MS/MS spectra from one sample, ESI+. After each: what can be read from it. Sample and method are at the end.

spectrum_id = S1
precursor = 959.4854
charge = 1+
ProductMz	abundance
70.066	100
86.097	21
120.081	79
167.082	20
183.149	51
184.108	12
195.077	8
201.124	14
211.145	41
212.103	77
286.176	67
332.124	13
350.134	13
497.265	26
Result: Ion C44H67N10O14+, likely [M+H]+ of C44H66N10O14; structure open. (p = 0.85). Observed at 5.4 min.
Peaks: 70.066: C4H8N+; 86.097: C5H12N+; 120.081: C8H10N+; 167.082: C8H11N2O2+; 183.149: C10H19N2O+; 184.108: C8H14N3O2+; 195.077: C9H11N2O3+; 201.124: C9H17N2O3+; 211.145: C11H19N2O2+; 212.103: C9H14N3O3+; 286.176: C13H24N3O4+; 332.124: C16H18N3O5+; 350.134: C16H20N3O6+

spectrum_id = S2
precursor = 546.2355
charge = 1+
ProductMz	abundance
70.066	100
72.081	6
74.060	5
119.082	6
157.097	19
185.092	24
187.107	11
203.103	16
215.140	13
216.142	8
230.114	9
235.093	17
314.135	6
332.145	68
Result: Fragments with one fitting formula: 157.097 C7H13N2O2+, 119.082 C4H11N2O2+, 72.081 C4H10N+, 70.066 C4H8N+. Candidate ion formulas, none certain: C29H32N5O6+ (93% of fragment height). Observed at 1.2 min.

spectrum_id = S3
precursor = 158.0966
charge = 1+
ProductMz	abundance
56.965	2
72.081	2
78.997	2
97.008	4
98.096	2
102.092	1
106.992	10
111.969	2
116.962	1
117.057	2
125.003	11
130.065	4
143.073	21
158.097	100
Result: The ion is C11H12N+. May be an in-source fragment. Observed at 2.7 min.

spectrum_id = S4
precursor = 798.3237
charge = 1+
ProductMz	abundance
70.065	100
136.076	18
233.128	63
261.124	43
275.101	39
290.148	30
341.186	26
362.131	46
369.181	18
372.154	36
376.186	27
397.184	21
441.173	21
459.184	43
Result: Fragments with one fitting formula: 136.076 C8H10NO+, 70.065 C4H8N+. Observed at 5.3 min.

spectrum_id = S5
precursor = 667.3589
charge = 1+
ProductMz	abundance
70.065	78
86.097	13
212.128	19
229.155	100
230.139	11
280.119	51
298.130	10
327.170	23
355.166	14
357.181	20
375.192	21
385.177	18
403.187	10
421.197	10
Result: Ion formula probably C32H51N4O11+. (p = 0.59). Observed at 4.6 min.
Peaks: 70.065: C4H8N+; 86.097: C5H12N+; 212.128: C11H18NO3+; 229.155: C11H21N2O3+; 230.139: C11H20NO4+; 280.119: C14H18NO5+; 327.170: C19H23N2O3+; 355.166: C20H23N2O4+; 357.181: C20H25N2O4+; 375.192: C20H27N2O5+; 385.177: C21H25N2O5+; 403.187: C21H27N2O6+; 421.197: C21H29N2O7+

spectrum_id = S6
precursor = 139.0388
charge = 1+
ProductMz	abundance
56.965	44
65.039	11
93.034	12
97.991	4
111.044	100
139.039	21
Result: Ion C7H7O3+, likely [M+H]+ of C7H6O3; structure open. (p = 0.78). Observed at 2.4 min.
Ranked candidates for C7H6O3 [M+H]+: O=c1ccc(O)ccc1O (in silico), p=8%; O=c1ccc(O)cc(O)c1 (in silico), p=7%; none of these, p=85%
Peaks: 65.039: C5H5+ loss of C2H2O3; 93.034: C6H5O+ loss of CH2O2; 111.044: C6H7O2+ loss of CO; 139.039: precursor

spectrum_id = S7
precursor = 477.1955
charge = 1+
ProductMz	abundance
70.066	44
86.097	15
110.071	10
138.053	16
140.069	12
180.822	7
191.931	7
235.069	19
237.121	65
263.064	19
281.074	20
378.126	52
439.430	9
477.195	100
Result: Ion C20H30N4NaO8+, likely [M+Na]+ of C20H30N4O8; structure open. (p = 0.86). Observed at 3.3 min.
Ranked candidates for C20H30N4O8 [M+Na]+: CC(C)C(NC(=O)C1CCCN1C(=O)C(CCC(=O)O)NC(=O)C1CCC(=O)N1)C(=O)O (in silico), p=19%; none of these, p=81%
Peaks: 70.066: C4H8N+; 86.097: C5H12N+; 110.071: C5H8N3+; 138.053: C5H9NNaO2+; 140.069: C5H11NNaO2+; 235.069: C9H12N2NaO4+; 237.121: C10H18N2NaO3+; 263.064: C10H12N2NaO5+; 281.074: C10H14N2NaO6+; 477.195: precursor

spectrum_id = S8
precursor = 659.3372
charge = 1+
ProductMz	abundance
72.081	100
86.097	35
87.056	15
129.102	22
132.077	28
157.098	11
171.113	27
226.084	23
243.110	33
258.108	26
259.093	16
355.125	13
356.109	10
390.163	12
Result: Ion C27H47N8O11+, likely [M+H]+ of C27H46N8O11; structure open. (p = 0.75). Observed at 1.6 min.
Peaks: 72.081: C4H10N+; 86.097: C5H12N+; 87.056: C3H7N2O+; 129.102: C6H13N2O+; 132.077: C4H10N3O2+; 157.098: C7H13N2O2+; 171.113: C8H15N2O2+; 226.084: C10H8N7+; 258.108: C10H16N3O5+; 390.163: C14H24N5O8+

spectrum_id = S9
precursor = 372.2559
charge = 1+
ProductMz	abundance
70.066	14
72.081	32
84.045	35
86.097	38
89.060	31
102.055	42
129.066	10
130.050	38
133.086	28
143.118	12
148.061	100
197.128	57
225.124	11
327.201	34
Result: Fragments with one fitting formula: 148.061 C5H10NO4+, 143.118 C7H15N2O+, 133.086 C6H13O3+, 130.050 C5H8NO3+, 129.066 C5H9N2O2+, 102.055 C4H8NO2+, 89.060 C4H9O2+, 86.097 C5H12N+, 84.045 C4H6NO+, 72.081 C4H10N+, 70.066 C4H8N+. Observed at 3.2 min.

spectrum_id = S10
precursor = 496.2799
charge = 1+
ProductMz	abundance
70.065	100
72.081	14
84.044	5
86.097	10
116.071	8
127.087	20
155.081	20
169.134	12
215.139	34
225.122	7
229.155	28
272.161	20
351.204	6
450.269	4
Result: Fragments with one fitting formula: 169.134 C9H17N2O+, 127.087 C6H11N2O+, 116.071 C5H10NO2+, 86.097 C5H12N+, 72.081 C4H10N+, 70.065 C4H8N+. Observed at 5.5 min.

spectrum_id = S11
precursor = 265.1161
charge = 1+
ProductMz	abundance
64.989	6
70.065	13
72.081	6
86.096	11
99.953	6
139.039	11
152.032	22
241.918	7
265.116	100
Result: Ion formula probably C11H18N2NaO4+. Class: Carboxylic acids and derivatives. (p = 0.71). Observed at 3.7 min.
Peaks: 70.065: C4H8N+; 72.081: C4H10N+; 86.096: C5H12N+; 139.039: C7H7O3+; 152.032: C5H7NNaO3+; 265.116: precursor

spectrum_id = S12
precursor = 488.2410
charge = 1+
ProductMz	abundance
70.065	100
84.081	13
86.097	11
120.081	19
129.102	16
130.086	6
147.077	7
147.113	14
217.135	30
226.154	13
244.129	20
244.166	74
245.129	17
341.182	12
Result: Fragments with one fitting formula: 147.113 C6H15N2O2+, 147.077 C5H11N2O3+, 130.086 C6H12NO2+, 129.102 C6H13N2O+, 120.081 C8H10N+, 86.097 C5H12N+, 84.081 C5H10N+, 70.065 C4H8N+. Observed at 3.9 min.

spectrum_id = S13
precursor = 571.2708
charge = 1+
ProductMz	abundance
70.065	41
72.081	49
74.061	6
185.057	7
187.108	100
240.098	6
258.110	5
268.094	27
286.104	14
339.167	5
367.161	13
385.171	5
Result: Ion formula probably C24H39N6O10+. (p = 0.64). Observed at 2.8 min.
Peaks: 70.065: C4H8N+; 72.081: C4H10N+; 74.061: C3H8NO+; 185.057: C8H5N6+; 187.108: C8H15N2O3+; 240.098: C10H14N3O4+; 268.094: C11H14N3O5+; 286.104: C11H16N3O6+; 339.167: C15H23N4O5+; 385.171: C16H25N4O7+

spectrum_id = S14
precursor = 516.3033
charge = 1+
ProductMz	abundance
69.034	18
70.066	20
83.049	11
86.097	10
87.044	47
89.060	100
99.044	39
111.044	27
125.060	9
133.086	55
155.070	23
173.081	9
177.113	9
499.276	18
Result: Ion formula probably C22H46NO12+. (p = 0.69). Observed at 4.7 min.
Ranked candidates for C22H42O12 [M+NH4]+: OCCOCCOCCOCCOC1COC2C(OCCOCCOCCOCCO)COC12, p=28%; O=C(CCCCC(=O)OCCOCCOCCOCCO)OCCOCCOCCOCCO, p=6%; OCCOCCOCCOCCOCCOC1COC2C(OCCOCCOCCO)COC12 (in silico), p=3%; none of these, p=63%
Peaks: 69.034: C4H5O+; 83.049: C5H7O+; 87.044: C4H7O2+; 89.060: C4H9O2+; 99.044: C5H7O2+; 111.044: C6H7O2+; 125.060: C7H9O2+; 133.086: C6H13O3+; 155.070: C8H11O3+; 173.081: C8H13O4+; 177.113: C8H17O4+; 499.276: C22H43O12+ loss of NH3

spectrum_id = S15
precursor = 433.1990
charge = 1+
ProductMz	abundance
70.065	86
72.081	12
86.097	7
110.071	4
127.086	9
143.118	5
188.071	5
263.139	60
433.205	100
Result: Fragments with one fitting formula: 143.118 C7H15N2O+, 127.086 C6H11N2O+, 110.071 C5H8N3+, 86.097 C5H12N+, 72.081 C4H10N+, 70.065 C4H8N+. Candidate ion formulas, none certain: C23H25N6O3+ (97% of fragment height). Observed at 4.0 min.

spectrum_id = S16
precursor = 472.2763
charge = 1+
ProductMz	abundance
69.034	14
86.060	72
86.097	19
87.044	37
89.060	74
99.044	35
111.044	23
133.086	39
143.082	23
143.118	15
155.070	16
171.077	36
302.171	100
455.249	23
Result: Ion C21H38N5O7+, likely [M+H]+ of C21H37N5O7; structure open. Class: Carboxylic acids and derivatives. A better scan would help confirm this. (p = 0.90). Observed at 4.4 min.
Peaks: 69.034: C4H5O+; 86.060: C4H8NO+; 86.097: C5H12N+; 87.044: C4H7O2+; 89.060: C4H9O2+; 99.044: C5H7O2+; 111.044: C6H7O2+; 133.086: C6H13O3+; 143.082: C6H11N2O2+; 143.118: C7H15N2O+; 155.070: C8H11O3+; 171.077: C7H11N2O3+; 302.171: C13H24N3O5+; 455.249: C21H35N4O7+ loss of NH3

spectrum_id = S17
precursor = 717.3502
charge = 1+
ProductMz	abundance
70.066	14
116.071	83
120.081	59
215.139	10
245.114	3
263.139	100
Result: Fragments with one fitting formula: 120.081 C8H10N+, 116.071 C5H10NO2+, 70.066 C4H8N+. Observed at 3.4 min.

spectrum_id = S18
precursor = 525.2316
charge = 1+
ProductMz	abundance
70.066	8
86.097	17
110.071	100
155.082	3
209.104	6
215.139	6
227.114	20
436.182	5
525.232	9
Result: Ion formula probably C22H33N6O9+. A better scan would help confirm this. (p = 0.77). Observed at 3.2 min.
Peaks: 70.066: C4H8N+; 86.097: C5H12N+; 110.071: C5H8N3+; 209.104: C9H13N4O2+; 215.139: C10H19N2O3+; 227.114: C9H15N4O3+; 436.182: C19H26N5O7+ loss of C3H7NO2; 525.232: precursor

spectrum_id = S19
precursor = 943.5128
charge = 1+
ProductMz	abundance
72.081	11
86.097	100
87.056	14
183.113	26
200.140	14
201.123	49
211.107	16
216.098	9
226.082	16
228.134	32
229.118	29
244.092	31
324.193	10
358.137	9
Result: Ion formula probably C41H71N10O15+. (p = 0.75). Observed at 5.5 min.
Peaks: 72.081: C4H10N+; 86.097: C5H12N+; 87.056: C3H7N2O+; 183.113: C9H15N2O2+; 200.140: C9H18N3O2+; 201.123: C9H17N2O3+; 211.107: C10H15N2O3+; 216.098: C8H14N3O4+; 226.082: C9H12N3O4+; 228.134: C10H18N3O3+; 229.118: C10H17N2O4+; 244.092: C9H14N3O5+

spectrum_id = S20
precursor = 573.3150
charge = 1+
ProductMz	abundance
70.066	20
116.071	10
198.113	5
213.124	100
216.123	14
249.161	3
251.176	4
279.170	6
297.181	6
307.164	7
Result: Ion formula probably C26H45N4O10+. (p = 0.88). Observed at 1.6 min.
Peaks: 70.066: C4H8N+; 116.071: C5H10NO2+; 198.113: C10H16NO3+; 213.124: C10H17N2O3+; 216.123: C10H18NO4+; 279.170: C15H23N2O3+; 297.181: C15H25N2O4+

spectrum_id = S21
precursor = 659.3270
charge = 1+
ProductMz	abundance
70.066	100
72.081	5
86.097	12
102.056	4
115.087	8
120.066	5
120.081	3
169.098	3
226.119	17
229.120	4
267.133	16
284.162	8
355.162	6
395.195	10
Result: Fragments with one fitting formula: 115.087 C5H11N2O+, 86.097 C5H12N+, 70.066 C4H8N+. Observed at 5.2 min.

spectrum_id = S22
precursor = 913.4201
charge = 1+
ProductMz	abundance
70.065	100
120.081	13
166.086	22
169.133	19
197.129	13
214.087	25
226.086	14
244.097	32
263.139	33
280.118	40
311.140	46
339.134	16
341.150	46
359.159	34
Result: Ion formula probably C44H61N6O15+. (p = 0.68). Observed at 5.2 min.
Peaks: 70.065: C4H8N+; 120.081: C8H10N+; 166.086: C9H12NO2+; 169.133: C9H17N2O+; 197.129: C10H17N2O2+; 214.087: C13H12NO2+; 226.086: C14H12NO2+; 244.097: C14H14NO3+; 263.139: C14H19N2O3+; 280.118: C14H18NO5+; 311.140: C18H19N2O3+; 339.134: C19H19N2O4+; 341.150: C19H21N2O4+

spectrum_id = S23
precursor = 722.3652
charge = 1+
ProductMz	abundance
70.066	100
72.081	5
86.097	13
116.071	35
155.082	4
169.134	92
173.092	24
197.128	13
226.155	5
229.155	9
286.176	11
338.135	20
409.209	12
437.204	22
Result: Fragments with one fitting formula: 173.092 C7H13N2O3+, 169.134 C9H17N2O+, 116.071 C5H10NO2+, 86.097 C5H12N+, 72.081 C4H10N+, 70.066 C4H8N+. Candidate ion formulas, none certain: C39H52N3O10+ (90% of fragment height). Observed at 5.5 min.

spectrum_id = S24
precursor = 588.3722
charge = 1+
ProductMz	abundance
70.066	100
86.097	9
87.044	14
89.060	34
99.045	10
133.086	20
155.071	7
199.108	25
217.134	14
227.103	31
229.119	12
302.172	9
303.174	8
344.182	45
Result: Fragments with one fitting formula: 155.071 C8H11O3+, 133.086 C6H13O3+, 99.045 C5H7O2+, 89.060 C4H9O2+, 87.044 C4H7O2+, 86.097 C5H12N+, 70.066 C4H8N+. Observed at 4.9 min.

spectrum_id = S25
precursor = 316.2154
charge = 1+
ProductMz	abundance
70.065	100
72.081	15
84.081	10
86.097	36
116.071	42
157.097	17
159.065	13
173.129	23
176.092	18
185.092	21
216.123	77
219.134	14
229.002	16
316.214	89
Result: Fragments with one fitting formula: 116.071 C5H10NO2+, 86.097 C5H12N+, 84.081 C5H10N+, 72.081 C4H10N+, 70.065 C4H8N+. Observed at 1.5 min.

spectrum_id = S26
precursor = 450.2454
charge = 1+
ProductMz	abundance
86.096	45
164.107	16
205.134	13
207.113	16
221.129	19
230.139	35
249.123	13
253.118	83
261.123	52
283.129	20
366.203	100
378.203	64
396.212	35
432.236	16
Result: Probably not a sample metabolite as such: magnesium adduct ion, MgC18H39N4O5Cl+. (p = 0.74). Observed at 2.0 min.

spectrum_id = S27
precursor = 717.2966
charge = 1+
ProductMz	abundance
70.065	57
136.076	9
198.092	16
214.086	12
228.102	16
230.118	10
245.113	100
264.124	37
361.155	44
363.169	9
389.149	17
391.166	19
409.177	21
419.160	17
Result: Ion C34H45N4O13+, likely [M+H]+ of C34H44N4O13; structure open. (p = 0.78). Observed at 3.7 min.
Ranked candidates for C34H44N4O13 [M+H]+: O=C(O)CCC(NC(=O)C1CCCN1C(=O)C(Cc1ccc(O)cc1)NC(=O)C(Cc1ccccc1)NCC(=O)C(O)C(O)C(O)CO)C(=O)O (in silico), p=16%; none of these, p=84%
Peaks: 70.065: C4H8N+; 136.076: C8H10NO+; 198.092: C13H12NO+; 214.086: C13H12NO2+; 228.102: C14H14NO2+; 230.118: C14H16NO2+; 245.113: C10H17N2O5+; 264.124: C14H18NO4+; 361.155: C22H21N2O3+; 389.149: C23H21N2O4+; 391.166: C23H23N2O4+; 419.160: C24H23N2O5+

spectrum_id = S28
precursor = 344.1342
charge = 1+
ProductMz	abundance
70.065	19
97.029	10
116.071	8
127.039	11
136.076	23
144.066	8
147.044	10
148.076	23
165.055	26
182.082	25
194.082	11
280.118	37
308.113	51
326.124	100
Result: [M+H]+ of C15H21NO8; probably N-Fructosyl tyrosine, O=C(O)C(Cc1ccc(O)cc1)NCC1(O)OC(CO)C(O)C1O or a near isomer. Class: Carboxylic acids and derivatives. (p = 0.87). Observed at 0.9 min.
Ranked candidates for C15H21NO8 [M+H]+: N-Fructosyl tyrosine, O=C(O)C(Cc1ccc(O)cc1)NCC1(O)OC(CO)C(O)C1O, p=27%; N-(1-deoxy-fructopyranos-1-yl)-tyrosine betaine, O=C(O)C(Cc1ccc(O)cc1)NCC1(O)OCC(O)C(O)C1O, p=15%; O=C(O)C(Cc1ccc(O)cc1)NCC(=O)C(O)C(O)C(O)CO, p=3%; none of these, p=55%
Peaks: 70.065: C4H8N+; 97.029: C5H5O2+; 116.071: C5H10NO2+; 127.039: C6H7O3+; 136.076: C8H10NO+; 144.066: C6H10NO3+; 147.044: C9H7O2+; 148.076: C9H10NO+; 165.055: C9H9O3+; 182.082: C9H12NO3+; 194.082: C10H12NO3+; 280.118: C14H18NO5+ loss of CH2O2 + H2O; 308.113: C15H18NO6+ loss of 2 H2O; 326.124: C15H20NO7+ loss of H2O

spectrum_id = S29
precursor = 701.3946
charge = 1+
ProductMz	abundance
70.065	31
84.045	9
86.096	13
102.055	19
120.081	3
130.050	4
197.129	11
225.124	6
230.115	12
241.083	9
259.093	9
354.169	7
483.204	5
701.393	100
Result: Fragments with one fitting formula: 130.050 C5H8NO3+, 120.081 C8H10N+, 102.055 C4H8NO2+, 86.096 C5H12N+, 84.045 C4H6NO+, 70.065 C4H8N+. Observed at 5.6 min.

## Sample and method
Organism: Lactobacillus delbrueckii subsp. bulgaricus
Instrument: Q Exactive
Preparation in this study: Cultures in 5x-diluted BHI under anaerobic conditions, extracted with methanol-water (1:1 or 4:1) with sulfonamide internal standards; C18 reverse-phase LC-MS on Q Exactive, positive ion mode.
Study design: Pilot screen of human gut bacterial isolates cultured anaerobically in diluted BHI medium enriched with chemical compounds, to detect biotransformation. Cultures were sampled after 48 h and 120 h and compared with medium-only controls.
Run details: setting: anaerobic culture; medium: diluted BHI (5x) with added chemical compounds; method: C18 reverse phase, positive mode, Q Exactive; time: 120 h; extract: methanol-water (4:1)
Study: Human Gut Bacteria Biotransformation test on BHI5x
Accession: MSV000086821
